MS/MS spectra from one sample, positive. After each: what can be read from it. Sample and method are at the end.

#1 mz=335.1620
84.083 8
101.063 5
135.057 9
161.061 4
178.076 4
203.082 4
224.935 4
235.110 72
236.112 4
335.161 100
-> Candidate ion formulas, none certain: C17H23N2O5+ (score 0.19, explains 58%). RT = 164 s

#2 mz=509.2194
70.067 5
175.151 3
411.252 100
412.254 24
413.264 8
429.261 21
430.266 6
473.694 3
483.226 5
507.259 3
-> Ion formula probably C24H38NaO8S+. Another ion of the same compound would help confirm this. RT = 268 s

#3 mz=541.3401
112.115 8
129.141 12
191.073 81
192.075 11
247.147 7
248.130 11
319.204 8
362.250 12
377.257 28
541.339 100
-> Small ions: 129.141 C7H17N2+. Candidate ion formulas, none certain: C30H45N4O5+ (score 0.38, explains 88%). RT = 173 s

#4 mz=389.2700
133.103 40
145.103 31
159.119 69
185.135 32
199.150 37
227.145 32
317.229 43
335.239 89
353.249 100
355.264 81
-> Precursor loses 2 H2O to 353.249, 3 H2O to 335.239. Tentatively CC(CCC(=O)O)C1CCC2C3C(=O)C(O)C4CC(O)CCC4(C)C3CCC12C or a related isomer (C24H38O5, [M+H-H2O]+). Class: Steroids and steroid derivatives. Confidence 0.54. RT = 292 s.
Ranked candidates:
- 27% 3,12-Diketocholanic acid, CC(CCC(=O)O)C1CCC2C3CCC4CC(=O)CCC4(C)C3CC(=O)C12C as [M+H]+
- 6% CC(CCC(=O)O)C1CCC2C3C(=O)C(O)C4CC(O)CCC4(C)C3CCC12C as [M+H-H2O]+
- 4% 7-Ketodeoxycholic acid, CC(CCC(=O)O)C1CCC2C3C(=O)CC4CC(O)CCC4(C)C3CC(O)C12C as [M+H-H2O]+
- 3% 3,7-Diketocholanic acid, CC(CCC(=O)O)C1CCC2C3C(=O)CC4CC(=O)CCC4(C)C3CCC12C as [M+H]+
- 3% CC(CCC(=O)O)C1CCC2C3C(=O)CC4CC(O)CCC4(C)C3C(O)CC12C as [M+H-H2O]+
- 57% not listed

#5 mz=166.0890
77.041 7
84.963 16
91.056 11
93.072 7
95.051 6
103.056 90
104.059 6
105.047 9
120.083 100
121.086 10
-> Precursor loses C2H5NO2 to 91.056. Small ions: 120.083 C8H10N+, 103.056 C8H7+, 91.056 C7H7+. Possible markers: 120.083 (phenylalanine immonium). RT = 30 s

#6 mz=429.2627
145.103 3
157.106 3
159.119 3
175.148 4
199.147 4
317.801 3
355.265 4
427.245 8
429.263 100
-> Precursor loses C2H2O3 to 355.265. Ion formula C24H38NaO5+; adduct and structure open. This scan alone may not settle the call. Confidence 0.94. RT = 293 s

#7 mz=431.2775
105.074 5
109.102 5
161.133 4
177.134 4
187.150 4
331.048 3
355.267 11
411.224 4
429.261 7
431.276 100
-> Small ions: 109.102 C8H13+. RT = 291 s

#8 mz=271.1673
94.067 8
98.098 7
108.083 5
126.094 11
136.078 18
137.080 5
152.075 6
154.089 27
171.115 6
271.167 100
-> Ion formula probably C13H23N2O4+. This scan alone may not settle the call. Confidence 0.85. RT = 135 s

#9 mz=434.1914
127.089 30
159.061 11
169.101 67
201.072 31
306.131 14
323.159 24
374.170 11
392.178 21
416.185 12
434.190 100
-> Precursor loses H2O to 416.185. Ion formula probably C17H32N5O4S2+. Confidence 0.53. RT = 25 s

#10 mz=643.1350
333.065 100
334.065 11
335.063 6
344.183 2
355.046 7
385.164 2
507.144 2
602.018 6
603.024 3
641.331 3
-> Ion formula probably C24H28N8NaO8S2+. Confidence 0.79. RT = 234 s

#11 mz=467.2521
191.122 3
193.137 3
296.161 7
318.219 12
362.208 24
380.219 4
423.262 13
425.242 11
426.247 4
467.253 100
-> Precursor loses C2H2O to 425.242. Ion formula probably C22H35N4O7+. Confidence 0.58. RT = 153 s.
Ranked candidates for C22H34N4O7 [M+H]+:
- 23% CC(=O)NC(CCCCN=c1ccn(CCCCC(NC(C)=O)C(=O)O)c(C)c1O)C(=O)O
- 77% not listed

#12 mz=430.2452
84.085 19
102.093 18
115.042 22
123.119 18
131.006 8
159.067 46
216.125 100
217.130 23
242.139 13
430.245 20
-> [M+H]+ of C21H35NO8, probably COC(=O)CCC(=O)OCCN1C(C)(C)CC(OC(=O)CCC(=O)OC)CC1(C)C. Class: Carboxylic acids and derivatives. Confidence 0.76. RT = 206 s.
Ranked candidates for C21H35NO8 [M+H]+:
- 76% COC(=O)CCC(=O)OCCN1C(C)(C)CC(OC(=O)CCC(=O)OC)CC1(C)C
- 24% not listed

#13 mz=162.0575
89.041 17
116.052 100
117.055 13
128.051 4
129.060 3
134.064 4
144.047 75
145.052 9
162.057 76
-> Precursor loses CH2O2 to 116.052. Small ions: 116.052 C8H6N+. RT = 156 s

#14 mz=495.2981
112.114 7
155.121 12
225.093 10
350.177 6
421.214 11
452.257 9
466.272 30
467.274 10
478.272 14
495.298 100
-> Likely formula C28H38N4O4 ([M+H]+, ion C28H39N4O4+). Class: Macrolactams. Confidence 0.77. RT = 171 s.
Ranked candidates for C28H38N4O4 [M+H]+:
- 17% O=C1CC2NCCCNCCCCN(CCCN1)C(=O)CCc1ccc(O)c(c1)Oc1ccc2cc1 (in silico)
- 83% not listed

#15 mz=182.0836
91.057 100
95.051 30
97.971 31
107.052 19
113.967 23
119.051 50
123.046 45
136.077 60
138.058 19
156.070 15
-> Precursor loses C2H5NO2 to 107.052. Small ions: 123.046 C7H7O2+, 95.051 C6H7O+. RT = 19 s

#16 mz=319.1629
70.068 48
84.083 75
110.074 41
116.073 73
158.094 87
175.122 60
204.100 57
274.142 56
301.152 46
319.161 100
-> Precursor loses CH3NO to 274.142. Small ions: 84.083 C5H10N+. Possible markers: 84.083 (lysine or pipecolate immonium). RT = 14 s

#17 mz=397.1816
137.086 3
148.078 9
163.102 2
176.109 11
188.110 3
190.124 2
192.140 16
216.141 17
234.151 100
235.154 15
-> Ion formula probably C19H29N2O5S+. Confidence 0.56. RT = 217 s

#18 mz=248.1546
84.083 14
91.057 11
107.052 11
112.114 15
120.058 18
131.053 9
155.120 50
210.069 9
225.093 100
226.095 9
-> Small ions: 155.120 C8H15N2O+, 112.114 C7H14N+. RT = 170 s

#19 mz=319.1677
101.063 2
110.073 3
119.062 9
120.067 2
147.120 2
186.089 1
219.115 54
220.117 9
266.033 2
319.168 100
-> Ion formula probably C17H23N2O4+. This scan alone may not settle the call. Confidence 0.73. RT = 153 s

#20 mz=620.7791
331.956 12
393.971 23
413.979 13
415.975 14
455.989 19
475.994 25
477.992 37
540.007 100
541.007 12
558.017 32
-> Likely inorganic or metal-containing ion. Confidence 0.80. RT = 192 s

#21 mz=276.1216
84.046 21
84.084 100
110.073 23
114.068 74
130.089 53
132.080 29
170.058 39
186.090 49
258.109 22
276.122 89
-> Precursor loses C6H10O5 to 114.068. Small ions: 84.046 C4H6NO+. Possible markers: 84.046 (glutamate or glutamine fragment). RT = 15 s

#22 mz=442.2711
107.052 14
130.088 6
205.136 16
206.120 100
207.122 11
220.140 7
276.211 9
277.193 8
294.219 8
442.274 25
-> Likely formula C25H35N3O4 ([M+H]+, ion C25H36N3O4+). Class: Phenols. Confidence 0.84. RT = 186 s.
Ranked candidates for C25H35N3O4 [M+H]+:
- 11% NCCCCN(CCCNC(=O)CCc1ccc(O)cc1)C(=O)CCc1ccc(O)cc1 (in silico)
- 5% O=C(CCc1ccc(O)cc1)NCCCCNCCCNC(=O)CCc1ccc(O)cc1 (in silico)
- 84% not listed

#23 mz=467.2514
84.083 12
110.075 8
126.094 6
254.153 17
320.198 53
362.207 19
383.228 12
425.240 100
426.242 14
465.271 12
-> Small ions: 126.094 C7H12NO+, 84.083 C5H10N+. RT = 200 s

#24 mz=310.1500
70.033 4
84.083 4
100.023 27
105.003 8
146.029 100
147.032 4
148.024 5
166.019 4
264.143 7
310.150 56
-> Ion formula probably C16H24NO3S+. Confidence 0.56. RT = 142 s.
Ranked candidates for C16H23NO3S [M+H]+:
- 10% CCC(C)(C)c1ccc(OCC2NC(C(=O)O)CS2)cc1
- 8% Cc1ccc(C(C)(C)C)c(OCC2NC(C(=O)O)CS2)c1
- 82% not listed

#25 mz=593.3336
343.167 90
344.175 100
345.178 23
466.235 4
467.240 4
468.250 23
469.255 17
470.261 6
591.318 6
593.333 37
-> Likely formula C33H44N4O6 ([M+H]+, ion C33H45N4O6+). Class: Tetrapyrroles and derivatives. Confidence 0.73. RT = 246 s.
Ranked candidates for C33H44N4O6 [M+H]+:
- 16% CCC1=C(C)C(Cc2[nH]c(C=C3N=C(CC4NC(=O)C(C)C4CC)C(C)=C3CCC(=O)O)c(CCC(=O)O)c2C)NC1=O (in silico)
- 84% not listed

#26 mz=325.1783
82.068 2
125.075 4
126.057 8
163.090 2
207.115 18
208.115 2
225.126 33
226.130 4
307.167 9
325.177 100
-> Likely formula C16H24N2O5 ([M+H]+, ion C16H25N2O5+). This scan alone may not settle the call. Confidence 0.71. RT = 165 s

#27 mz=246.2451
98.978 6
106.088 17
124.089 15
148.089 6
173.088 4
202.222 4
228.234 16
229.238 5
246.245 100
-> Ion formula C14H32NO2+; adduct and structure open. RT = 273 s

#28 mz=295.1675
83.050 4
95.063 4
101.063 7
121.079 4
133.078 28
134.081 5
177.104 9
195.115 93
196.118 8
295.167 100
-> Ion formula probably C15H23N2O4+. Confidence 0.61. RT = 140 s

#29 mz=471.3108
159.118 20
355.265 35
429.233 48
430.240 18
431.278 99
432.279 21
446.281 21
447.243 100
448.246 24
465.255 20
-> Ion formula probably C29H43O5+. This scan alone may not settle the call. Much of the strong signal is not assigned to this ion. RT = 297 s

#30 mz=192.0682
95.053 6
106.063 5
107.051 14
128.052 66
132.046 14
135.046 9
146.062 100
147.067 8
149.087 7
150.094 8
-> Precursor loses CH2O2 + H2O to 128.052. Small ions: 128.052 C9H6N+. RT = 152 s

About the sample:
Source: Mus musculus
Acquired on: maXis
Preparation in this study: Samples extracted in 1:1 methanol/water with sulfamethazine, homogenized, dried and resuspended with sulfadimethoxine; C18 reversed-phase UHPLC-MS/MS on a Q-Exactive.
This injection: treatment: control virus (no DREADD) with C21; genotype: TH-Cre; material: feces; time: day 1 of C21
Keywords: mouse, enteric nervous system
